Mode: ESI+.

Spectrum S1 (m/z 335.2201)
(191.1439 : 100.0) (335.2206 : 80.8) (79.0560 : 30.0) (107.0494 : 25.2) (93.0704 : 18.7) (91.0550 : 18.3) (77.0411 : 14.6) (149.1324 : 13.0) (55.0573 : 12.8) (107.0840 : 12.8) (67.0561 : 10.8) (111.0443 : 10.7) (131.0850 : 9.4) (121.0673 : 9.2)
Tentative composition C20H31O4+. Estimated probability 0.74. RT = 405 s

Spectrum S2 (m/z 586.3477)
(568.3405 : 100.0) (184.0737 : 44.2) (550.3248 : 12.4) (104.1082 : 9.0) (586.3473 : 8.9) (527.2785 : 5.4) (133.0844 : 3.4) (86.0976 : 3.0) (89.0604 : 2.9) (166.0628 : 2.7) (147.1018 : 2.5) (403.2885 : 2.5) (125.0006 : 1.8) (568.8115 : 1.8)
Neutral losses: H2O to 568.3405. Probably PC 20:1, C28H54NO8P, as [M+Na]+. Another ion of the same compound would help confirm this. Estimated probability 0.79. RT = 405 s

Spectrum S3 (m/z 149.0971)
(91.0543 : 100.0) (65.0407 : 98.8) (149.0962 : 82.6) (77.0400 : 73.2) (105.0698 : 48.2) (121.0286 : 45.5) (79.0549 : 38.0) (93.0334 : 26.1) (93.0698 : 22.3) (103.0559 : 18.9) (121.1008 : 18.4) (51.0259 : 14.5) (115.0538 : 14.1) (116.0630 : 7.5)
Neutral losses: C2H6O to 103.0559. By mass alone: 103.0559 C8H7+, 79.0549 C6H7+, 77.0400 C6H5+. Formula: undetermined. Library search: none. RT = 406 s

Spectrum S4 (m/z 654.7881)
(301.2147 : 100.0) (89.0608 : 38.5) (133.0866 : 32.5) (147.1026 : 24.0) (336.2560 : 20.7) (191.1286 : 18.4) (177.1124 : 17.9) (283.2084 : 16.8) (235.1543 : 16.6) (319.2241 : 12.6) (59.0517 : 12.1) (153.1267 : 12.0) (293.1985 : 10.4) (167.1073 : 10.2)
By mass alone: 89.0608 C4H9O2+. Commonly read as 89.0608 (polyethylene glycol unit), though other structures fit. Formula: undetermined. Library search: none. RT = 406 s

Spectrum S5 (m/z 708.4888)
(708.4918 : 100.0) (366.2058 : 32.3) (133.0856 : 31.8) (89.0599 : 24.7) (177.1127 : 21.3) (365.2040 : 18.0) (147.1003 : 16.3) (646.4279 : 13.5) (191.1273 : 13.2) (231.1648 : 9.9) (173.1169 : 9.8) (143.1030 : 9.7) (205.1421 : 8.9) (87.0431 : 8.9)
By mass alone: 89.0599 C4H9O2+, 87.0431 C4H7O2+. Commonly read as 89.0599 (polyethylene glycol unit), though other structures fit. Formula: undetermined. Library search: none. RT = 406 s

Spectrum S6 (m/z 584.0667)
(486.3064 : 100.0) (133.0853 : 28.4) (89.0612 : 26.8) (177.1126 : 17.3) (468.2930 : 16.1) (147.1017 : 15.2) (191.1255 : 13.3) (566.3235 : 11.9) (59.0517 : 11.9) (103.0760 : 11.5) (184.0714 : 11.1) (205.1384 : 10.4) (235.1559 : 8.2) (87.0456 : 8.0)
By mass alone: 89.0612 C4H9O2+, 87.0456 C4H7O2+. Commonly read as 89.0612 (polyethylene glycol unit), though other structures fit. Formula: undetermined. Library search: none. RT = 408 s

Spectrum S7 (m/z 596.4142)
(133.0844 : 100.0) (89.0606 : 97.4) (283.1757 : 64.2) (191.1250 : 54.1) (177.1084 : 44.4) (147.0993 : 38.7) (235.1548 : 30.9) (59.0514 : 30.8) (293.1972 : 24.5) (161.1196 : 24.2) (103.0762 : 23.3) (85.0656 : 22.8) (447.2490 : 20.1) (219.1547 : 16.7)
By mass alone: 89.0606 C4H9O2+. Commonly read as 89.0606 (polyethylene glycol unit), though other structures fit. Formula: undetermined. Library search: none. RT = 408 s

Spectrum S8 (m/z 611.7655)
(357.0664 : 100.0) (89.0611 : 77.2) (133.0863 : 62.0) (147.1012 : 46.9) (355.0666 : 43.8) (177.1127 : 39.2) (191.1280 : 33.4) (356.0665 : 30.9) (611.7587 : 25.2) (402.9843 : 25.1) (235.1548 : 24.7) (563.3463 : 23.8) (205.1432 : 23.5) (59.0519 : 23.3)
By mass alone: 89.0611 C4H9O2+. Commonly read as 89.0611 (polyethylene glycol unit), though other structures fit. Formula: undetermined. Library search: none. RT = 408 s

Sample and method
Organism or sample type: Homo sapiens
MS platform: Q-Tof Premier
Study design: Serum metabolomics of human samples analysed by LC-MS on a Q-Tof Premier.
Method: Q-Tof Premier
Material: serum
Title: serum metabolomics
